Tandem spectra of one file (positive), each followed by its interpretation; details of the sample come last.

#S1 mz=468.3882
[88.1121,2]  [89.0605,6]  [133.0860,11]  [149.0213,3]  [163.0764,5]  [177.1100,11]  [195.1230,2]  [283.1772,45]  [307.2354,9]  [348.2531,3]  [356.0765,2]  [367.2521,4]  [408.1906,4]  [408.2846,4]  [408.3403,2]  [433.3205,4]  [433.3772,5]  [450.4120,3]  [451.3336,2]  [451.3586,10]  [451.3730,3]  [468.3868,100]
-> Small ions: 89.0605 C4H9O2+, 88.1121 C5H14N+. Formula: undetermined. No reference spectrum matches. tR 2.4 min.

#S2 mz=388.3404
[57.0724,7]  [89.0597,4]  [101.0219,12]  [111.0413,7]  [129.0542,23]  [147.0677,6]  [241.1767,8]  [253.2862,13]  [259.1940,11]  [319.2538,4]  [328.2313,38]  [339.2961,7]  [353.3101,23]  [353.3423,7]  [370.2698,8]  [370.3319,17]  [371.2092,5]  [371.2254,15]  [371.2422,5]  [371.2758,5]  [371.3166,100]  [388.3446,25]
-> [M+NH4]+ of C22H42O4; best candidate, uncertain: Di(2-ethylhexyl) adipate, CCCCC(CC)COC(=O)CCCCC(=O)OCC(CC)CCCC. This scan alone may not settle the call. Estimated probability 0.54. tR 2.5 min.
Candidates for C22H42O4 [M+NH4]+, with the chance of each: Di(2-ethylhexyl) adipate, CCCCC(CC)COC(=O)CCCCC(=O)OCC(CC)CCCC: 0.54 | Dioctyl adipate, CCCCCCCCOC(=O)CCCCC(=O)OCCCCCCCC: 0.04 | not listed: 0.42
Assigned peaks: 101.0219 C4H5O3+ | 129.0542 C6H9O3+ | 370.3319 C22H44NO3+ loss of H2O | 371.3166 C22H43O4+ loss of NH3 | 388.3446 C22H46NO4+ (precursor)

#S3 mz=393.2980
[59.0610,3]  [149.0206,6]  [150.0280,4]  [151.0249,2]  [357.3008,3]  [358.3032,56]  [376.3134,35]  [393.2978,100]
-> Composition C22H42NaO4+; not identified further. Another ion of the same compound would help confirm this. tR 2.5 min.

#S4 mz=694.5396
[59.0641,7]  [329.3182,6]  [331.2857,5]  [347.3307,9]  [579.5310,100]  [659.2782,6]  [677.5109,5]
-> Tentative composition C37H77NO8P+. tR 2.5 min.

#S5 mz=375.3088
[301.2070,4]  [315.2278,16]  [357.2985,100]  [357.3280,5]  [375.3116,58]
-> Precursor loses H2O to 357.2985. Ranked ion formulas (unconfirmed): C21H43O5+ (45% of fragment height). If right, neutral C21H42O5, [M+H]+. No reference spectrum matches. tR 2.6 min.

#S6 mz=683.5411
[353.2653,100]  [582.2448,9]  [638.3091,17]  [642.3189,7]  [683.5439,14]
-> Tentative composition C38H76NaO8+. Estimated probability 0.81. tR 2.6 min.
Assigned peaks: 353.2653 C19H38NaO4+ | 683.5439 C38H76NaO8+ (precursor)

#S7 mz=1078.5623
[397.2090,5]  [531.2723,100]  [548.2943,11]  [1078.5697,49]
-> Tentative composition C66H80NO12+. Another ion of the same compound would help confirm this. Much of the strong signal is not assigned to this ion. tR 2.6 min.

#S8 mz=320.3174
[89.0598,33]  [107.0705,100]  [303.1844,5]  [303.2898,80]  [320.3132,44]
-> [M+NH4]+ of C18H38O3; a weak lead is 2-(2-tetradecoxyethoxy)ethanol, CCCCCCCCCCCCCCOCCOCCO or something close to it. Estimated probability 0.61. tR 2.7 min.
Candidates for C18H38O3 [M+NH4]+, with the chance of each: 2-(2-tetradecoxyethoxy)ethanol, CCCCCCCCCCCCCCOCCOCCO: 0.61 | not listed: 0.39
Assigned peaks: 107.0705 C4H11O3+ | 303.2898 C18H39O3+ loss of NH3 | 320.3132 C18H42NO3+ (precursor)

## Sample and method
Run type: pooled QC
Method: QTOF positive mode
Study: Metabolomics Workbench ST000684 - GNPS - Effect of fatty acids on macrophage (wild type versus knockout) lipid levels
